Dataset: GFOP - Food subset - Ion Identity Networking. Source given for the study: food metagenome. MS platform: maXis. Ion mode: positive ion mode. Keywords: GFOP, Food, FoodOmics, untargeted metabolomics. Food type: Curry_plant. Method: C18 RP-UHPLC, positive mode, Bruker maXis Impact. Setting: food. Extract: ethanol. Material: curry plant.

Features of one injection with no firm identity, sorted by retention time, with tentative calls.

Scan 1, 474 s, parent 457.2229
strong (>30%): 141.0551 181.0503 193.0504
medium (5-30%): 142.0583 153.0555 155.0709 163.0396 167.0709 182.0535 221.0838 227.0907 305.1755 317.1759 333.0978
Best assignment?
Tentatively CC(=O)c1c(O)c(CC=C(C)CCC=C(C)C)c(O)c(Cc2c(O)c(C)c(C)oc2=O)c1O or a related isomer (C26H32O7, [M+H]+). Likely class: Prenol lipids. Confidence 0.52.
Annotated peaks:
141.0551 = C7H9O3+
153.0555 = C8H9O3+
163.0396 = C9H7O3+
181.0503 = C9H9O4+
193.0504 = C10H9O4+
227.0907 = C11H15O5+
305.1755 = C18H25O4+
317.1759 = C19H25O4+
333.0978 = C17H17O7+
Structure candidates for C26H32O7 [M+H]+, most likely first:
CC(=O)c1c(O)c(CC=C(C)CCC=C(C)C)c(O)c(Cc2c(O)c(C)c(C)oc2=O)c1O, p=41%
none of these, p=59%

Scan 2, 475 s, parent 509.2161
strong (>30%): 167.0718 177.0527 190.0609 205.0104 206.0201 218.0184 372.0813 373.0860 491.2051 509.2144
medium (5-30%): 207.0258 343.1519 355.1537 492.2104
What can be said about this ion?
Best ion formula, uncertain: C27H34NaO8+. Confidence 0.85.
Annotated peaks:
177.0527 = C8H10NaO3+
190.0609 = C9H11NaO3+•
205.0104 = C8H6NaO5+
206.0201 = C8H7NaO5+•
218.0184 = C9H7NaO5+•
343.1519 = C18H24NaO5+
372.0813 = C17H17NaO8+•
491.2051 = C27H32NaO7+ (H2O lost)
509.2144 = precursor

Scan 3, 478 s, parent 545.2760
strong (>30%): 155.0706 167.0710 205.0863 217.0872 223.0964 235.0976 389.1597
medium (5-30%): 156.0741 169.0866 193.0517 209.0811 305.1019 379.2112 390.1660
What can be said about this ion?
C30H41O9+; most likely C30H40O9 as [M+H]+. No structure assigned. Confidence 0.84.
Annotated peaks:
169.0866 = C9H13O3+
205.0863 = C12H13O3+
209.0811 = C11H13O4+
217.0872 = C13H13O3+
223.0964 = C12H15O4+
235.0976 = C13H15O4+
305.1019 = C16H17O6+
379.2112 = C21H31O6+
389.1597 = C21H25O7+

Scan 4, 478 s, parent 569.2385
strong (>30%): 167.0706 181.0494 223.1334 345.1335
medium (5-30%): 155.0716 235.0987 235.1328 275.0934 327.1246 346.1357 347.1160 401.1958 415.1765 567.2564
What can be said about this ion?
Best ion formula, uncertain: C31H37O10+. Confidence 0.59.
Annotated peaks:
181.0494 = C9H9O4+
223.1334 = C13H19O3+
235.1328 = C14H19O3+
275.0934 = C15H15O5+
327.1246 = C19H19O5+
345.1335 = C19H21O6+
401.1958 = C23H29O6+
415.1765 = C23H27O7+
Structure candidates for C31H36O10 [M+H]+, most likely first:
CCc1oc(=O)c(Cc2c(OC(C)=O)c3c(c(C(=O)C(C)CC)c2OC(C)=O)OC(C)(C)C=C3)c(OC(C)=O)c1C, p=6%
C=C(C)C1Cc2c(c(Cc3c(OC(C)=O)c(C)c(CC)oc3=O)c(OC(C)=O)c(C(=O)C(C)CC)c2OC(C)=O)O1, p=6%
none of these, p=88%

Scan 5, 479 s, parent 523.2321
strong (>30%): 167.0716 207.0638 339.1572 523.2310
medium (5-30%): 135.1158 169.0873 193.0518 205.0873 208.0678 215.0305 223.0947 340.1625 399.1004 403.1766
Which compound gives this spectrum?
Low-mass fragments fit 169.0873 C9H13O3+.

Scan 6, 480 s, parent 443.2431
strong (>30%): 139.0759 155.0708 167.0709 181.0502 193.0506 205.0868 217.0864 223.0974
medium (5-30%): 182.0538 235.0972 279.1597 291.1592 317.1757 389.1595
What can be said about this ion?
Best ion formula, uncertain: C26H35O6+. Confidence 0.61.
Annotated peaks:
139.0759 = C8H11O2+
181.0502 = C9H9O4+
193.0506 = C10H9O4+
205.0868 = C12H13O3+
217.0864 = C13H13O3+
223.0974 = C12H15O4+
235.0972 = C13H15O4+
279.1597 = C16H23O4+
291.1592 = C17H23O4+
317.1757 = C19H25O4+

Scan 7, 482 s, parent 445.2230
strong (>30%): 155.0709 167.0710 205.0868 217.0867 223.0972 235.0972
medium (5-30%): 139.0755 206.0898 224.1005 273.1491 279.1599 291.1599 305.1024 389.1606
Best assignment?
[M+H]+ of C25H32O7; best candidate, uncertain: CCc1oc(=O)c(Cc2c(O)c(CC=C(C)C)c(O)c(C(=O)C(C)CC)c2O)c(O)c1C. Confidence 0.52.
Annotated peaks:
139.0755 = C8H11O2+
205.0868 = C12H13O3+
217.0867 = C13H13O3+
223.0972 = C12H15O4+
235.0972 = C13H15O4+
273.1491 = C17H21O3+
279.1599 = C16H23O4+
291.1599 = C17H23O4+
305.1024 = C16H17O6+
389.1606 = C21H25O7+ (C4H8 lost)
Structure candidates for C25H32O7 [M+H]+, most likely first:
CCc1oc(=O)c(Cc2c(O)c(CC=C(C)C)c(O)c(C(=O)C(C)CC)c2O)c(O)c1C, p=52%
CCc1oc(=O)c(Cc2c(O)c3c(c(C(=O)C(C)CC)c2O)OC(C)(C)CC3)c(O)c1C, p=3%
none of these, p=45%

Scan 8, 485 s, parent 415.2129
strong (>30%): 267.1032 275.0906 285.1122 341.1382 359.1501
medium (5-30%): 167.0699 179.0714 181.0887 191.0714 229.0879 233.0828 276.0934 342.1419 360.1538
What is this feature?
Best ion formula, uncertain: C24H31O6+. Likely class: Coumarins and derivatives. Confidence 0.90.
Annotated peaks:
179.0714 = C10H11O3+
191.0714 = C11H11O3+
267.1032 = C17H15O3+
275.0906 = C15H15O5+
285.1122 = C17H17O4+
341.1382 = C20H21O5+ (C4H10O lost)
359.1501 = C20H23O6+ (C4H8 lost)

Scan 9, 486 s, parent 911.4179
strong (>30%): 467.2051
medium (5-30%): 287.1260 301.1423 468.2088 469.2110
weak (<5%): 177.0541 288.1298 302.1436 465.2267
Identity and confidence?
C50H64NaO14+; most likely C25H32O7 as [2M+Na]+. No structure assigned. Another ion of the same compound would help confirm this. Confidence 0.87.
Annotated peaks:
287.1260 = C15H20NaO4+

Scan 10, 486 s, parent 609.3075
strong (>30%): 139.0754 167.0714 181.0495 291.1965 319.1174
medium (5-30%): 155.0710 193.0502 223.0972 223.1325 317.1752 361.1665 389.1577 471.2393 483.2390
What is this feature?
Formula candidates: C35H45O9+ 0.52. Top candidate: [M+H]+ of C35H44O9. If C35H45O9+: main product ions: 483.2390 C28H35O7+, 471.2393 C27H35O7+, 361.1665 C20H25O6+, 319.1174 C17H19O6+, 317.1752 C19H25O4+, 291.1965 C18H27O3+, 223.1325 C13H19O3+, 223.0972 C12H15O4+, 193.0502 C10H9O4+, 181.0495 C9H9O4+, 139.0754 C8H11O2+.

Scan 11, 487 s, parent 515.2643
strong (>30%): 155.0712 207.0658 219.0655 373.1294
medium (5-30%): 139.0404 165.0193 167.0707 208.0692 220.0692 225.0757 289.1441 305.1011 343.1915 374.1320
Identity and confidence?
C29H39O8+; most likely C29H38O8 as [M+H]+. No structure assigned. Likely class: Prenol lipids. Confidence 0.84.
Annotated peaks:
165.0193 = C8H5O4+
207.0658 = C11H11O4+
219.0655 = C12H11O4+
225.0757 = C11H13O5+
289.1441 = C17H21O4+
305.1011 = C16H17O6+
343.1915 = C21H27O4+
373.1294 = C20H21O7+

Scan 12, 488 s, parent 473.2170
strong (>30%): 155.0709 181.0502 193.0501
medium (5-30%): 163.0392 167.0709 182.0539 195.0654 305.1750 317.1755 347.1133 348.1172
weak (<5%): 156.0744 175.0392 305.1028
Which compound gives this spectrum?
Best ion formula, uncertain: C26H33O8+. Confidence 0.79.
Annotated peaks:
163.0392 = C9H7O3+
181.0502 = C9H9O4+
193.0501 = C10H9O4+
195.0654 = C10H11O4+
305.1028 = C16H17O6+
305.1750 = C18H25O4+
317.1755 = C19H25O4+
347.1133 = C18H19O7+

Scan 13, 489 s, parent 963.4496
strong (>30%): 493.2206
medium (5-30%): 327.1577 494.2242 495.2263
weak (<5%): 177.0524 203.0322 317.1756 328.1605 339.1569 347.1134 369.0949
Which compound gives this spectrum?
Tentatively CCc1oc(=O)c(Cc2c(O)c(CC=C(C)CCC=C(C)C)c(O)c(C(C)=O)c2O)c(O)c1C or a related isomer (C27H34O7, [2M+Na]+). Likely class: Prenol lipids. Another ion of the same compound would help confirm this. Confidence 0.51.
Annotated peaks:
327.1577 = C18H24NaO4+
369.0949 = C18H18NaO7+

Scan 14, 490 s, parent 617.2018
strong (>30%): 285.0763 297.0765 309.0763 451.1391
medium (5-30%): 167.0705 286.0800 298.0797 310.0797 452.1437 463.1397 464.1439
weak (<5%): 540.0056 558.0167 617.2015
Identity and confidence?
Formula candidates: C22H37N2O18+ 0.09.

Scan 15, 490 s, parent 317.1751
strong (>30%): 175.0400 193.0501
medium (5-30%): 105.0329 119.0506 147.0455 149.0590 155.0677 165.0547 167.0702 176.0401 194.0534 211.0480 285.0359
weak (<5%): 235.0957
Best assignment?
C19H25O4+; most likely C19H24O4 as [M+H]+. No structure assigned. Confidence 0.72.
Annotated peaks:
105.0329 = C7H5O+
165.0547 = C9H9O3+
175.0400 = C10H7O3+
193.0501 = C10H9O4+
235.0957 = C13H15O4+ (C6H10 lost)

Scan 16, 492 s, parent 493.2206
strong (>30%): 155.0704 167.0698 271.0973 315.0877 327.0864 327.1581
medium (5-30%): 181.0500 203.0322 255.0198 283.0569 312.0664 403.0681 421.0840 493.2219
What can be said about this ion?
Tentatively CCc1oc(=O)c(Cc2c(O)c(CC=C(C)CCC=C(C)C)c(O)c(C(C)=O)c2O)c(O)c1C or a related isomer (C27H34O7, [M+Na]+). Likely class: Prenol lipids. Another ion of the same compound would help confirm this. Confidence 0.50.
Annotated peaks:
181.0500 = C9H9O4+
203.0322 = C9H8NaO4+
271.0973 = C16H15O4+
283.0569 = C14H12NaO5+
315.0877 = C17H15O6+
493.2219 = precursor

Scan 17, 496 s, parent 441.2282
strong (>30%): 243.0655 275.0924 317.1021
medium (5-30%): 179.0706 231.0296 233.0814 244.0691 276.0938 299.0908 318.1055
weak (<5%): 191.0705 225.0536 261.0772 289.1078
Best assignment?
Best ion formula, uncertain: C26H33O6+. Confidence 0.65.
Annotated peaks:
179.0706 = C10H11O3+
231.0296 = C12H7O5+
233.0814 = C13H13O4+
243.0655 = C14H11O4+
261.0772 = C14H13O5+
275.0924 = C15H15O5+
299.0908 = C17H15O5+
317.1021 = C17H17O6+

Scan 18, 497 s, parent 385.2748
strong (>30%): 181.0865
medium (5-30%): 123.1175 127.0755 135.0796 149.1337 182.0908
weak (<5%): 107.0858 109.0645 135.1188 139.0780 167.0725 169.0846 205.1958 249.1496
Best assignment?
Best ion formula, uncertain: C25H37O3+. Confidence 0.78.
Annotated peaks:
123.1175 = C9H15+
127.0755 = C7H11O2+
149.1337 = C11H17+
181.0865 = C10H13O3+

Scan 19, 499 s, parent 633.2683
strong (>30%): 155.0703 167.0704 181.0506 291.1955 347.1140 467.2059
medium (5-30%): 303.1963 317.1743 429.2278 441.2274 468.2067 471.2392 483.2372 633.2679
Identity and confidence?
Formula candidates: C36H41O10+ 0.11.

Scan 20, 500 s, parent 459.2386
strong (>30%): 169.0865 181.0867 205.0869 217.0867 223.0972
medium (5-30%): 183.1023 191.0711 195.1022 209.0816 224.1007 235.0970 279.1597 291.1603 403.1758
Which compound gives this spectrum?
Tentatively CCc1oc(=O)c(Cc2c(O)c(CC=C(C)C)c(O)c(C(=O)C(C)CC)c2OC)c(O)c1C or a related isomer (C26H34O7, [M+H]+). Likely class: Organooxygen compounds. Confidence 0.52.
Annotated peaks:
169.0865 = C9H13O3+
181.0867 = C10H13O3+
183.1023 = C10H15O3+
191.0711 = C11H11O3+
195.1022 = C11H15O3+
205.0869 = C12H13O3+
209.0816 = C11H13O4+
217.0867 = C13H13O3+
223.0972 = C12H15O4+
235.0970 = C13H15O4+
279.1597 = C16H23O4+
291.1603 = C17H23O4+
403.1758 = C22H27O7+ (C4H8 lost)

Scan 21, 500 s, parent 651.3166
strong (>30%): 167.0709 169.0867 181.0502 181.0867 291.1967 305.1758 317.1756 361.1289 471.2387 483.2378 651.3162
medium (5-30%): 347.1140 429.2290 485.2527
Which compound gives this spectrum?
Formula candidates: C37H47O10+ 0.48.

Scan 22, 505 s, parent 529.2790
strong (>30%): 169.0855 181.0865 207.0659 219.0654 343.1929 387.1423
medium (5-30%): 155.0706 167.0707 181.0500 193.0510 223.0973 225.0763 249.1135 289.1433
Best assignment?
Formula candidates: C28H42NaO8+ 0.13.

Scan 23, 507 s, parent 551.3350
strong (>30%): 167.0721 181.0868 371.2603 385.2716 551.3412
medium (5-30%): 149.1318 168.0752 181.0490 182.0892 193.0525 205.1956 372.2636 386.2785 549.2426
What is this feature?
Best ion formula, uncertain: C32H48NaO6+. Confidence 0.64.
Annotated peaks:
181.0490 = C9H9O4+
181.0868 = C10H13O3+
205.1956 = C15H25+
371.2603 = C24H35O3+
385.2716 = C23H38NaO3+
386.2785 = C23H39NaO3+•
551.3412 = precursor

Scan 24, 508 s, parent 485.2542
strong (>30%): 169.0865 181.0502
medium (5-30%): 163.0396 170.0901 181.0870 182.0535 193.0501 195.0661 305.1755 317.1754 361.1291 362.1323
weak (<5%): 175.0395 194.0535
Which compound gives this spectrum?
Tentatively CCCc1oc(=O)c(Cc2c(O)c(CC=C(C)CCC=C(C)C)c(O)c(C(C)=O)c2O)c(O)c1C or a related isomer (C28H36O7, [M+H]+). Likely class: Prenol lipids. Confidence 0.52.
Annotated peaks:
163.0396 = C9H7O3+
169.0865 = C9H13O3+
181.0502 = C9H9O4+
181.0870 = C10H13O3+
193.0501 = C10H9O4+
195.0661 = C10H11O4+
305.1755 = C18H25O4+
317.1754 = C19H25O4+
361.1291 = C19H21O7+
Structure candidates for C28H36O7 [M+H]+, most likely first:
CCCc1oc(=O)c(Cc2c(O)c(CC=C(C)CCC=C(C)C)c(O)c(C(C)=O)c2O)c(O)c1C, p=35%
none of these, p=65%

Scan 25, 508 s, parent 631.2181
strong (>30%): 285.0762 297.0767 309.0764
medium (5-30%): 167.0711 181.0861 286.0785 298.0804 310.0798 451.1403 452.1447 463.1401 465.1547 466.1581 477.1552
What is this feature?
Formula candidates: C23H39N2O18+ 0.20.

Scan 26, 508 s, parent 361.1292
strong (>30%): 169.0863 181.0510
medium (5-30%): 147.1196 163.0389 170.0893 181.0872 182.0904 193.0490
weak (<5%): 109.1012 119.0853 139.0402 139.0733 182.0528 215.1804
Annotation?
Best ion formula, uncertain: C19H21O7+. Confidence 0.80.
Annotated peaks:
119.0853 = C9H11+
163.0389 = C9H7O3+
169.0863 = C9H13O3+
181.0510 = C9H9O4+
181.0872 = C10H13O3+
193.0490 = C10H9O4+

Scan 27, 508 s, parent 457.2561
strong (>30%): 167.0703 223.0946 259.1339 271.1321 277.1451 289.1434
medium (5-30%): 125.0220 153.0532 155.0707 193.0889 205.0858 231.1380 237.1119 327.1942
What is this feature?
Unknown.

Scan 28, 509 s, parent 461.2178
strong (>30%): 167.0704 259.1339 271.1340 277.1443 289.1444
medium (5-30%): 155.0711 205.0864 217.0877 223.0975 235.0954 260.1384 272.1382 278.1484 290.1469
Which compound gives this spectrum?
C25H33O8+; most likely C25H32O8 as [M+H]+. No structure assigned. Confidence 0.75.
Annotated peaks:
205.0864 = C12H13O3+
217.0877 = C13H13O3+
223.0975 = C12H15O4+
259.1339 = C16H19O3+
271.1340 = C17H19O3+
277.1443 = C16H21O4+
289.1444 = C17H21O4+

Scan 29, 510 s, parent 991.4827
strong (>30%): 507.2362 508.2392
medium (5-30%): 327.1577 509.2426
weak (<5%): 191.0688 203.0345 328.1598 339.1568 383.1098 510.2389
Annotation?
Tentatively CCCc1oc(=O)c(Cc2c(O)c(CC=C(C)CCC=C(C)C)c(O)c(C(C)=O)c2O)c(O)c1C or a related isomer (C28H36O7, [2M+Na]+). Likely class: Prenol lipids. Another ion of the same compound would help confirm this. Confidence 0.51.
Annotated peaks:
327.1577 = C18H24NaO4+
